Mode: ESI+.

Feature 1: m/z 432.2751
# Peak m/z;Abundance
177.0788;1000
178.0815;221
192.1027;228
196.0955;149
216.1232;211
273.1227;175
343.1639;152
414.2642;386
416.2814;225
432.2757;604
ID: Losses from the precursor: H2O to 414.2642. tR 4.1 min.

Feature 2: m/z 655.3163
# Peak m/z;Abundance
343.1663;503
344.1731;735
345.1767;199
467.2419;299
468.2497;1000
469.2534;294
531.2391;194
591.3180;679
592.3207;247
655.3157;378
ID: Ion formula probably C34H47N4O7S+. tR 4.1 min.
Peaks:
  468.2497 C26H34N3O5+
  591.3180 C33H43N4O6+
  655.3157 C34H47N4O7S+ (precursor)

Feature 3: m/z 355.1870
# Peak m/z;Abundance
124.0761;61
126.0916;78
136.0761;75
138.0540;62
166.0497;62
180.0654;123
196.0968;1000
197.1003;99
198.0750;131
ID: Fragments with one fitting formula: 136.0761 C8H10NO+, 126.0916 C7H12NO+, 124.0761 C7H10NO+. Candidate ion formulas, none certain: C17H27N2O6+ (score 0.24, explains 69%). tR 4.1 min.

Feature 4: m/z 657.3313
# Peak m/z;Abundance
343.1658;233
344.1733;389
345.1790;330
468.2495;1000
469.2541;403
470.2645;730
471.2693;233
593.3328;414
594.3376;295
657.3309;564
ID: Unknown. tR 4.2 min.

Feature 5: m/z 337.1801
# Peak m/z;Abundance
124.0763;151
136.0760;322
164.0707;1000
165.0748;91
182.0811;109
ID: Fragments with one fitting formula: 136.0760 C8H10NO+, 124.0763 C7H10NO+. Candidate ion formulas, none certain: C14H29N2O5S+ (score 0.09, explains 70%). tR 4.2 min.

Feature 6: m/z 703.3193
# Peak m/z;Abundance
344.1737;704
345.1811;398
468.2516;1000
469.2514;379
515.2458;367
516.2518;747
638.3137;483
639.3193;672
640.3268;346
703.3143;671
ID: Unassigned. tR 4.3 min.

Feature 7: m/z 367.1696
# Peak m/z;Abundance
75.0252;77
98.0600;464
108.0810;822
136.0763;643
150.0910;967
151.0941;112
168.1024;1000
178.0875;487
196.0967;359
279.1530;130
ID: Ion formula probably C18H27N2O4S+. tR 4.6 min.
Peaks:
  98.0600 C5H8NO+
  108.0810 C7H10N+
  136.0763 C8H10NO+
  150.0910 C9H12NO+
  168.1024 C9H14NO2+
  178.0875 C10H12NO2+
  196.0967 C10H14NO3+
  279.1530 C15H23N2OS+

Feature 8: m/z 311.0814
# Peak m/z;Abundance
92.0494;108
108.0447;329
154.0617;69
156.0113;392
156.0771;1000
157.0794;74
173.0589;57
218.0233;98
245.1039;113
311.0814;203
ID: Likely Sulfadimethoxine, COc1cc(NS(=O)(=O)c2ccc(N)cc2)nc(OC)n1 (C12H14N4O4S, [M+H]+). Class: Benzene and substituted derivatives. tR 4.6 min.
Structure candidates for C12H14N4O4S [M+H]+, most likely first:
  Sulfadimethoxine, COc1cc(NS(=O)(=O)c2ccc(N)cc2)nc(OC)n1 (0.79)
  sulphamoprine, COc1cc(OC)nc(NS(=O)(=O)c2ccc(N)cc2)n1 (0.09)
  Sulfadoxine, COc1ncnc(NS(=O)(=O)c2ccc(N)cc2)c1OC (0.05)
  something else (0.07)
Peaks:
  92.0494 C6H6N+ (*c1ccc(N)cc1)
  108.0447 C6H6NO+
  154.0617 C6H8N3O2+ (*Nc1cc(OC)nc(OC)n1)
  156.0113 C6H6NO2S+ (*S(=O)(=O)c1ccc(N)cc1)
  156.0771 C6H10N3O2+ (*Nc1cc(OC)nc(OC)n1)
  218.0233 C6H8N3O4S+ (*S(=O)(=O)Nc1cc(OC)nc(OC)n1)
  245.1039 C12H13N4O2+
  311.0814 C12H15N4O4S+ (precursor)

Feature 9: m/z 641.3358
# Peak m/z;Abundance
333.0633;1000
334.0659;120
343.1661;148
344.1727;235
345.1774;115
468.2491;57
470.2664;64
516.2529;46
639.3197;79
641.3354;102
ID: Ion formula probably C32H50N4NaO6S+. This ion alone may not settle the call. tR 4.6 min.
Peaks:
  344.1727 C20H23N3NaO+
  641.3354 C32H50N4NaO6S+ (precursor)

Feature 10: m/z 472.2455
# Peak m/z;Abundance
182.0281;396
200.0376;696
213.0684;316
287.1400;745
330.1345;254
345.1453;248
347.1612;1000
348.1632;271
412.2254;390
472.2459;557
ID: Likely formula C25H33N3O6 ([M+H]+, ion C25H34N3O6+). Class: Tetrapyrroles and derivatives. This scan alone may not settle the call. tR 4.8 min.
Peaks:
  287.1400 C16H19N2O3+
  330.1345 C18H20NO5+
  345.1453 C18H21N2O5+
  347.1612 C18H23N2O5+
  472.2459 C25H34N3O6+ (precursor)

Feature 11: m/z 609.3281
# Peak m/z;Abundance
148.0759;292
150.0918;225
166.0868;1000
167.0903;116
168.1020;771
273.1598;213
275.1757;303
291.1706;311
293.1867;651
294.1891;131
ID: Likely formula C33H44N4O7 ([M+H]+, ion C33H45N4O7+). Class: Tetrapyrroles and derivatives. tR 5.1 min.
Structure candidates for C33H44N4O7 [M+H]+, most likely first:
  CCC1=C(C)C(Cc2[nH]c(Cc3[nH]c(CC4NC(=O)C(C)=C4CCO)c(C)c3CCC(=O)O)c(CCC(=O)O)c2C)NC1=O (0.10)
  something else (0.90)
Peaks:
  148.0759 C9H10NO+
  150.0918 C9H12NO+
  166.0868 C9H12NO2+
  168.1020 C9H14NO2+
  273.1598 C16H21N2O2+
  275.1757 C16H23N2O2+
  291.1706 C16H23N2O3+
  293.1867 C16H25N2O3+

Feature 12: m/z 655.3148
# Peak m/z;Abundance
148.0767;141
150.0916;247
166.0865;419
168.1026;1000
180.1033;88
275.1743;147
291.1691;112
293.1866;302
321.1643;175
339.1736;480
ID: Fragments with one fitting formula: 150.0916 C9H12NO+. tR 5.2 min.

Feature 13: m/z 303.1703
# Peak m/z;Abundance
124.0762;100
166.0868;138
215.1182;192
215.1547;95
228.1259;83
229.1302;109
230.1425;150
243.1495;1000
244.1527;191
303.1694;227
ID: [M+H]+ of C17H22N2O3; a weak lead is CCC1=C(C)C(=O)NC1=Cc1[nH]c(C)c(CCC(=O)O)c1C or something close to it. tR 5.2 min.
Structure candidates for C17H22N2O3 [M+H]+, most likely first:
  CCC1=C(C)C(=O)NC1=Cc1[nH]c(C)c(CCC(=O)O)c1C (0.20)
  CCC1=C(CC)C(=Cc2[nH]cc(CCC(=O)O)c2C)NC1=O (0.04)
  CCC1=C(C)C(=O)NC1=Cc1cc(C)c(CCCC(=O)O)[nH]1 (0.03)
  something else (0.73)
Peaks:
  124.0762 C7H10NO+
  166.0868 C9H12NO2+
  215.1182 C13H15N2O+
  215.1547 C14H19N2+
  230.1425 C14H18N2O+•
  243.1495 C15H19N2O+
  303.1694 C17H23N2O3+ (precursor)

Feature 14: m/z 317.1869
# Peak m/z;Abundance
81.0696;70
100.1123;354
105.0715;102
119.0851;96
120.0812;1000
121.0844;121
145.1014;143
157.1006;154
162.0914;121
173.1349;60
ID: Ion formula probably C18H25N2O3+. tR 5.3 min.
Peaks:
  81.0696 C6H9+
  100.1123 C6H14N+
  119.0851 C9H11+
  120.0812 C8H10N+
  145.1014 C11H13+
  157.1006 C12H13+
  162.0914 C10H12NO+

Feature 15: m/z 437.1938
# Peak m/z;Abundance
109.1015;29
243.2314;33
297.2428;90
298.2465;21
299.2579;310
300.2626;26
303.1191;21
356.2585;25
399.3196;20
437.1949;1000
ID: Ion formula probably C24H30NaO6+. This scan alone may not settle the call. tR 6.0 min.

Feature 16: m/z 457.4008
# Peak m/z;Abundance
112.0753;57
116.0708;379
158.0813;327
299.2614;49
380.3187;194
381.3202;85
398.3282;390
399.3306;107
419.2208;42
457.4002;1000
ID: Losses from the precursor: C3H9N to 398.3282. Fragments with one fitting formula: 116.0708 C5H10NO2+. Candidate ion formulas, none certain: C26H53N2O4+ (score 0.38, explains 56%). tR 6.1 min.

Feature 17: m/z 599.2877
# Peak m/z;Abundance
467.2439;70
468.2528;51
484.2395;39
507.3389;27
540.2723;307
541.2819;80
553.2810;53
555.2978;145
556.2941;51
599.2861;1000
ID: Ion formula probably C34H39N4O6+. tR 6.1 min.
Peaks:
  468.2528 C31H34NO3+
  484.2395 C33H30N3O+
  541.2819 C32H37N4O4+
  553.2810 C33H37N4O4+
  555.2978 C33H39N4O4+
  599.2861 C34H39N4O6+ (precursor)

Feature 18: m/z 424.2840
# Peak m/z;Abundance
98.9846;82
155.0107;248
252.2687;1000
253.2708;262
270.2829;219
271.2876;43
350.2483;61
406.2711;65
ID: Likely the lipid LPE O-15:1 (C20H42NO6P, [M+H]+). tR 6.3 min.
Peaks:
  98.9846 H4O4P+
  155.0107 C3H8O5P+
  252.2687 C17H34N+
  406.2711 C20H41NO5P+

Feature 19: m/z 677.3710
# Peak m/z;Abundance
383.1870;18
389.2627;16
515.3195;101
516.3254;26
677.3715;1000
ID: Ion formula probably C31H58NaO14+. tR 6.4 min.
Peaks:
  515.3195 C25H48NaO9+
  677.3715 C31H58NaO14+ (precursor)

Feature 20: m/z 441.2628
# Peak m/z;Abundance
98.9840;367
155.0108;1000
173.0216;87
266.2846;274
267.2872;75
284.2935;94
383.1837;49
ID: A weak lead: LPG O-14:1, C20H41O8P, [M+H]+. tR 6.7 min.
Peaks:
  98.9840 H4O4P+
  155.0108 C3H8O5P+
  173.0216 C3H10O6P+
  383.1837 C16H32O8P+

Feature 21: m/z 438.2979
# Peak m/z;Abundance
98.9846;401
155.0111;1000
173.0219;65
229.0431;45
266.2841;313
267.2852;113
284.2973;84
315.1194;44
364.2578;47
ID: Likely the lipid LPE O-16:1 (C21H44NO6P, [M+H]+). tR 6.7 min.
Peaks:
  98.9846 H4O4P+
  155.0111 C3H8O5P+
  173.0219 C3H10O6P+
  266.2841 C18H36N+

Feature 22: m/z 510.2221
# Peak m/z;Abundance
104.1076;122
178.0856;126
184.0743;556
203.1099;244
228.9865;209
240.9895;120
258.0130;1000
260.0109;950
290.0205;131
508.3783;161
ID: Fragments with one fitting formula: 104.1076 C5H14NO+. tR 6.9 min.

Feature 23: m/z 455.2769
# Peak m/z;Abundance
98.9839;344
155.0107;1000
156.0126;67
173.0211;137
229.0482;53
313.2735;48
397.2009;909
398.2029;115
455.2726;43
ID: Likely formula C21H43O8P ([M+H]+, ion C21H44O8P+). tR 7.1 min.
Peaks:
  98.9839 H4O4P+
  155.0107 C3H8O5P+
  173.0211 C3H10O6P+
  229.0482 C6H14O7P+
  313.2735 C19H37O3+
  397.2009 C17H34O8P+
  455.2726 C21H44O8P+ (precursor)

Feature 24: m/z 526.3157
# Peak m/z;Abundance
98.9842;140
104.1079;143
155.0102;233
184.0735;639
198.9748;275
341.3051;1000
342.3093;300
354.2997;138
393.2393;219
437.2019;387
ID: A weak lead: LPS 18:0, C24H48NO9P, [M+H]+. tR 7.4 min.
Peaks:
  98.9842 H4O4P+
  104.1079 C5H14NO+
  155.0102 C3H8O5P+
  184.0735 C5H15NO4P+
  341.3051 C21H41O3+
  354.2997 C21H40NO3+
  393.2393 C19H38O6P+

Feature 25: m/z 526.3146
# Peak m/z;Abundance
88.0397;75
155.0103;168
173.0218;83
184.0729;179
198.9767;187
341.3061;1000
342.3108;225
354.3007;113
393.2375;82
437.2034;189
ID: A weak lead: LPS 18:0, C24H48NO9P, [M+H]+. tR 7.5 min.
Peaks:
  88.0397 C3H6NO2+
  155.0103 C3H8O5P+
  173.0218 C3H10O6P+
  184.0729 C5H15NO4P+
  341.3061 C21H41O3+
  354.3007 C21H40NO3+

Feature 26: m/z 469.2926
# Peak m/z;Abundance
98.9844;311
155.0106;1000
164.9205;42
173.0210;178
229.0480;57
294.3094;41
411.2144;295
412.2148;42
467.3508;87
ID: A weak lead: LPG O-16:1, C22H45O8P, [M+H]+. tR 7.7 min.
Peaks:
  98.9844 H4O4P+
  155.0106 C3H8O5P+
  173.0210 C3H10O6P+
  229.0480 C6H14O7P+
  411.2144 C18H36O8P+

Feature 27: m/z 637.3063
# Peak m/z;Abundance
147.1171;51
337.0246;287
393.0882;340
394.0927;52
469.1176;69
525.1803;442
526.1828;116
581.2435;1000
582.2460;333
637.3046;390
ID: Ion formula probably C33H51O8P2+. tR 8.5 min.
Structure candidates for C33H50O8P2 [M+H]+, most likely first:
  CC(C)(C)c1ccc(OP2(=O)OCC3(CO2)COP(=O)(Oc2ccc(C(C)(C)C)cc2C(C)(C)C)OC3)c(C(C)(C)C)c1 (0.47)
  something else (0.53)
Peaks:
  147.1171 C11H15+
  337.0246 C11H15O8P2+
  393.0882 C15H23O8P2+
  469.1176 C21H27O8P2+
  525.1803 C25H35O8P2+
  581.2435 C29H43O8P2+
  637.3046 C33H51O8P2+ (precursor)

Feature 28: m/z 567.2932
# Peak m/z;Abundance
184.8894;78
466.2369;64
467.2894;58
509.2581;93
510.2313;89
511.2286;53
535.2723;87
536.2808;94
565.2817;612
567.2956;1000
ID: Unassigned. tR 8.7 min.

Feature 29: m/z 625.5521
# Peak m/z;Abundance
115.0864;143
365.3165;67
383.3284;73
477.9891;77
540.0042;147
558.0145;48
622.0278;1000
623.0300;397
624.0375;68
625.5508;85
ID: Ion formula C37H73N2O5+; adduct and structure open. Much of the strong signal is not assigned to this ion. tR 8.7 min.

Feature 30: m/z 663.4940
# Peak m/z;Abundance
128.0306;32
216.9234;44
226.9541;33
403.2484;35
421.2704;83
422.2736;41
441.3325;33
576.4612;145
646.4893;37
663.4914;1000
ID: Ion formula C36H68N2NaO7+; adduct and structure open. This scan alone may not settle the call. tR 10.3 min.

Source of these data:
Species: Kyphosus
MS platform: maXis
This injection: gut section: hindgut 3; extract: 50% MeOH/H2O; method: polar C18, ESI positive, DDA, maXis HD; material: gut digesta
Project: Fishgut Samples from Kona June 2019
